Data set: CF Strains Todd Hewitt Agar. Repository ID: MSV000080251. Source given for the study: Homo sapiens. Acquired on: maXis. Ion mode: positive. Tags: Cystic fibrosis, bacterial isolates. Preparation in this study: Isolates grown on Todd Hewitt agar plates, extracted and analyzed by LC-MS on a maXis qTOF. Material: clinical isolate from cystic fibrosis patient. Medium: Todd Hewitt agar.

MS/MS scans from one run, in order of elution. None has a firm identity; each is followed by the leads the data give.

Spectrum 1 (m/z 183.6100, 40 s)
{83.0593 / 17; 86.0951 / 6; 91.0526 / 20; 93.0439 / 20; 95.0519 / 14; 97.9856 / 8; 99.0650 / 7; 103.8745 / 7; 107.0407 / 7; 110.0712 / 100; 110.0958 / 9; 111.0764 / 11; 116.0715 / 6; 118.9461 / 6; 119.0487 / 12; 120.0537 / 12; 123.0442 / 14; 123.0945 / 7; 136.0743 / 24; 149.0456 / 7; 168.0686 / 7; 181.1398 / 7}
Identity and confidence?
No formula scored well. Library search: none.

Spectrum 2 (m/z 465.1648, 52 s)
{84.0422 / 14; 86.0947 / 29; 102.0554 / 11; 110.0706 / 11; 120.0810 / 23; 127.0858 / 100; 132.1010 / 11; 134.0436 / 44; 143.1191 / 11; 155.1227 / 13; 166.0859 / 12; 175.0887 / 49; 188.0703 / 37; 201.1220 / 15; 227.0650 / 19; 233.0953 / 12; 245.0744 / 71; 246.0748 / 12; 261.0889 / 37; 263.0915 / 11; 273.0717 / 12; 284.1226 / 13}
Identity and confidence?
Ion C17H29N4O9S+, likely [M+H]+ of C17H28N4O9S; structure open. This scan alone may not settle the call.
Chance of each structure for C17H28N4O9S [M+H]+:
  CSCCC(NC(=O)C(C)N)C(=O)NC(CCC(=O)O)C(=O)NC(CC(=O)O)C(=O)O (in silico) 20%
  other 80%
Peak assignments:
  273.0717 = C10H13N2O7+
  261.0889 = C10H17N2O4S+
  227.0650 = C9H11N2O5+
  201.1220 = C9H17N2O3+
  188.0703 = C11H10NO2+
  175.0887 = C7H15N2OS+
  166.0859 = C9H12NO2+
  134.0436 = C4H8NO4+
  132.1010 = C6H14NO2+
  127.0858 = C6H11N2O+
  120.0810 = C8H10N+
  110.0706 = C5H8N3+
  102.0554 = C4H8NO2+

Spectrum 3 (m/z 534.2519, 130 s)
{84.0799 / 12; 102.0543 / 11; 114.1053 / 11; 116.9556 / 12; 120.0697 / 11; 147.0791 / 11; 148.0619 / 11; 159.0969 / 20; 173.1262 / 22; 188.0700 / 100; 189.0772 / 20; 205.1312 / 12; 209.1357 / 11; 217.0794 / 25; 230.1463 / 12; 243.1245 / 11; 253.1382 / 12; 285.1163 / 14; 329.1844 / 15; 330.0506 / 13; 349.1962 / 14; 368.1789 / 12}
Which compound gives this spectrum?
Fragments with one fitting formula: 102.0543 C4H8NO2+, 84.0799 C5H10N+. No formula scored well. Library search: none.

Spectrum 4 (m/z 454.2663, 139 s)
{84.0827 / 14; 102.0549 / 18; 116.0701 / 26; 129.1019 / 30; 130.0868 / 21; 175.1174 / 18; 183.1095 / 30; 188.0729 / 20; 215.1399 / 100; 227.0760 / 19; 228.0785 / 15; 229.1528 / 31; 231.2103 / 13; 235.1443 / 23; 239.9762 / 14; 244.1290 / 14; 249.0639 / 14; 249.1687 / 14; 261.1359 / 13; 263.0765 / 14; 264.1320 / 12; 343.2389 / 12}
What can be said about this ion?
Fragments with one fitting formula: 130.0868 C6H12NO2+, 116.0701 C5H10NO2+, 102.0549 C4H8NO2+. No formula scored well. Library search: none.
